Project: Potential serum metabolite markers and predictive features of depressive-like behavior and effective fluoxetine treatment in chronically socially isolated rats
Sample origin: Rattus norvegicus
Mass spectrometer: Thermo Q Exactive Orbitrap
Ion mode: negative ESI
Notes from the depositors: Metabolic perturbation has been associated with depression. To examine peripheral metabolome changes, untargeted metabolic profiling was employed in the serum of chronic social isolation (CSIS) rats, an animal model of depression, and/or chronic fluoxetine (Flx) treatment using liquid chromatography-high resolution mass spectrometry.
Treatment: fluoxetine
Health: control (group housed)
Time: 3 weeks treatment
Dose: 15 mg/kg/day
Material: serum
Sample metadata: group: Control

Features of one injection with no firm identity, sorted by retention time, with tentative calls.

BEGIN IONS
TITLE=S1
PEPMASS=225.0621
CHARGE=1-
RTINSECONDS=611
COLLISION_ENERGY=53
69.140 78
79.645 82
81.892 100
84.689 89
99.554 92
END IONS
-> Best ion formula, uncertain: C8H9N4O4-. Another ion of the same compound would help confirm this. Much of the strong signal is not assigned to this ion.

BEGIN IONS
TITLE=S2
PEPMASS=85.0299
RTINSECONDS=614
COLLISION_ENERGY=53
55.019 100 C3H3O- (loss of CH2O)
57.034 55 C3H5O- (loss of CO)
68.957 25
85.030 54 C4H5O2- (precursor)
END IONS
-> Ion C4H5O2-, likely [M-H]- of C4H6O2; structure open.
Candidates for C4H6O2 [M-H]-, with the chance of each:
- Methacrylic acid, C=C(C)C(=O)O (25%)
- 3-methyl-2H-oxet-4-ol, CC1=C(O)OC1 (7%)
- Cyclopropane carboxylic acid, O=C(O)C1CC1 (7%)
- 1-(oxiran-2-yl)ethenol, C=C(O)C1CO1 (6%)
- something else (55%)

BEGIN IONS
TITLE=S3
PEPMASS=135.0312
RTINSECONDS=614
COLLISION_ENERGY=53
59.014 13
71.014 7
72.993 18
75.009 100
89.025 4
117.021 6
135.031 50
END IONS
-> Unknown.

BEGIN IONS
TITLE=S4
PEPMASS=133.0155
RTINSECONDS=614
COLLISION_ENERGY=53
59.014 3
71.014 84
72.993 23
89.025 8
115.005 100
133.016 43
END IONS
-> Losses from the precursor: H2O to 115.005.

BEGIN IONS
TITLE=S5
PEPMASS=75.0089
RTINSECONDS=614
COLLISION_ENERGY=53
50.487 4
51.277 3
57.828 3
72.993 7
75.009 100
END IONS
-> Ion formula C2H3O3-; adduct and structure open. A better scan would help confirm this.

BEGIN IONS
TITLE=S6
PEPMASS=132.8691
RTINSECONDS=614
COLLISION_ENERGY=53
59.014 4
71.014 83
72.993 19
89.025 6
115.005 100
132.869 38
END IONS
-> Unassigned. The spectrum may be mixed.

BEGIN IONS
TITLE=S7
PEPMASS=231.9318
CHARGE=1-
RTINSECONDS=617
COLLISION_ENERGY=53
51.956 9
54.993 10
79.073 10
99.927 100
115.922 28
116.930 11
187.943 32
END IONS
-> Likely inorganic or metal-containing ion.

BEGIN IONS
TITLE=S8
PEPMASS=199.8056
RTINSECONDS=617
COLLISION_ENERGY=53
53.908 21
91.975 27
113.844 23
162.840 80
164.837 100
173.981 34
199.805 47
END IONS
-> Likely inorganic or metal-containing ion. A better scan would help confirm this.

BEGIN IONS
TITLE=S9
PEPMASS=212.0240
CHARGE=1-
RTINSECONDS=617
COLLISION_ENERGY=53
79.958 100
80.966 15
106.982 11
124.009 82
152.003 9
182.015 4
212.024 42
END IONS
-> Probably not a sample metabolite as such: calcium adduct ion, CaC7H10NO4-.

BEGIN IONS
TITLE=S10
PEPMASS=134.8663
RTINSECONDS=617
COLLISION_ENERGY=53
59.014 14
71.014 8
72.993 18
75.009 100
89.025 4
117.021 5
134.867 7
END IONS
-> Not annotated. The spectrum may be mixed.

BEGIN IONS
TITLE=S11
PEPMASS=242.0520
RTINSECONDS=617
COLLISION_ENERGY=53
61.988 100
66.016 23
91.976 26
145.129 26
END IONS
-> Likely inorganic or metal-containing ion.

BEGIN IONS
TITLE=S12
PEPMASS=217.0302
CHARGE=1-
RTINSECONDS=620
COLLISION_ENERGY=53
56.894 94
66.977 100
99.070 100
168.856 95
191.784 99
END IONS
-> Likely inorganic or metal-containing ion.

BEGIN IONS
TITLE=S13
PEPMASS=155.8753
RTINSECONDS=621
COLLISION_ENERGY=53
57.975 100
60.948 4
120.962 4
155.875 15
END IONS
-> Likely inorganic or metal-containing ion. A better scan would help confirm this.

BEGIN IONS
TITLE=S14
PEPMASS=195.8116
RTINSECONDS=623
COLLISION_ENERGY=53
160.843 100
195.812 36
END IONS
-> Likely inorganic or metal-containing ion.

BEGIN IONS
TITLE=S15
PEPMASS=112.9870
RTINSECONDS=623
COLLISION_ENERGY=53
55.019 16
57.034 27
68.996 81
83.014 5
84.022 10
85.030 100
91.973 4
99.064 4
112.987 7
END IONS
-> Unassigned.

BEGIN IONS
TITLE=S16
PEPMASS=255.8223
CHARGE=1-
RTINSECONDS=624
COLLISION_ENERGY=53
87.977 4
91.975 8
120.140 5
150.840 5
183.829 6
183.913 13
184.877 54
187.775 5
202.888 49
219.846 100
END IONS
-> Likely inorganic or metal-containing ion.

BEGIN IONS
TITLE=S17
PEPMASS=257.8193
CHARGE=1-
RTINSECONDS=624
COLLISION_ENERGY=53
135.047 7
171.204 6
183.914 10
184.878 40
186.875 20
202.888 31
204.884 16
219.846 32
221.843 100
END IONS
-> Likely inorganic or metal-containing ion.

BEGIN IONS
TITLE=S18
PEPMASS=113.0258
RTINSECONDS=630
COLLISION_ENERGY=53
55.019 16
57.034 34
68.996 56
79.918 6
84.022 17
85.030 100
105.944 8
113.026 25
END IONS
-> No annotation. The spectrum may be mixed.

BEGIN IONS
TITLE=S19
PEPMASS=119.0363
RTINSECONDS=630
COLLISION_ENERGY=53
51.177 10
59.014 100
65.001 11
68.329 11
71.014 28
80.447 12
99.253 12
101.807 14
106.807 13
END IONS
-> Best ion formula, uncertain: C5H3N4-. Much of the strong signal is not assigned to this ion. The spectrum may be mixed.

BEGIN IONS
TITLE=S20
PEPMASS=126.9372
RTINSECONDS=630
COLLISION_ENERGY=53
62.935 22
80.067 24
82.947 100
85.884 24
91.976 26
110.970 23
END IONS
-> Likely inorganic or metal-containing ion.

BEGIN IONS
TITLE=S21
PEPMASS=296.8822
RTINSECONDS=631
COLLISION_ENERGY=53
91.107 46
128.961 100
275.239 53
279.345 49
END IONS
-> Likely inorganic or metal-containing ion. A better scan would help confirm this.

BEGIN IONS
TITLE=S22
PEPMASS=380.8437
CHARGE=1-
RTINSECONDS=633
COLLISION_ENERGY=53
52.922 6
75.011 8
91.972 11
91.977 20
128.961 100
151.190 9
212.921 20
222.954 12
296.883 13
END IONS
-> Likely inorganic or metal-containing ion.

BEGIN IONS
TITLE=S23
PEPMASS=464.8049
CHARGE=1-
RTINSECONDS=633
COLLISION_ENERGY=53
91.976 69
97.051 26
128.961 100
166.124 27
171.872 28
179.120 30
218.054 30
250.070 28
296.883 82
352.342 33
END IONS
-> Likely inorganic or metal-containing ion. A better scan would help confirm this.

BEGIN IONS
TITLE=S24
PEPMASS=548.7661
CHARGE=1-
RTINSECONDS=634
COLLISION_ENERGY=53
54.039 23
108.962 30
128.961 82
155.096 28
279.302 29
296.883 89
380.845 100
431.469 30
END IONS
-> Likely inorganic or metal-containing ion.

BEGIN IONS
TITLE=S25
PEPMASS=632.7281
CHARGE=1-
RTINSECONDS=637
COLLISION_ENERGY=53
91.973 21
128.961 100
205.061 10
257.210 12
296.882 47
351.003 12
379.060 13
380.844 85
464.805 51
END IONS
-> Likely inorganic or metal-containing ion.

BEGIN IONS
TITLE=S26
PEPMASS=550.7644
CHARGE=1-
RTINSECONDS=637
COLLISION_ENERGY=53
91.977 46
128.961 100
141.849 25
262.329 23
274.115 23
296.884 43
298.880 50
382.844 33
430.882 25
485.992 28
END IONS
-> Likely inorganic or metal-containing ion.

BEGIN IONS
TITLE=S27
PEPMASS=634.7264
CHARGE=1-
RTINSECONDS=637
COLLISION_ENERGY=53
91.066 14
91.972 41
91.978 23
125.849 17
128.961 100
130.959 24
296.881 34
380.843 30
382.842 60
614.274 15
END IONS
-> Likely inorganic or metal-containing ion.

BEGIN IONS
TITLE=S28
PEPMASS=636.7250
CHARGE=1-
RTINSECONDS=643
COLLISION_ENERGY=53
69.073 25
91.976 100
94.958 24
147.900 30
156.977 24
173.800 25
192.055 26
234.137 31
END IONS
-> Likely inorganic or metal-containing ion.

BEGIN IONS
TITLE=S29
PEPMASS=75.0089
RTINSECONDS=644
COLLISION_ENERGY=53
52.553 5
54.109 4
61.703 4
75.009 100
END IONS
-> Ion formula C2H3O3-; adduct and structure open. A better scan would help confirm this.

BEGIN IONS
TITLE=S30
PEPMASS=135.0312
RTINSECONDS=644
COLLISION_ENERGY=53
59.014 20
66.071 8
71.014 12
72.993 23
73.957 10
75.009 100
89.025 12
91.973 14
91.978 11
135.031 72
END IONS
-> Losses from the precursor: CH2O2 to 89.025.
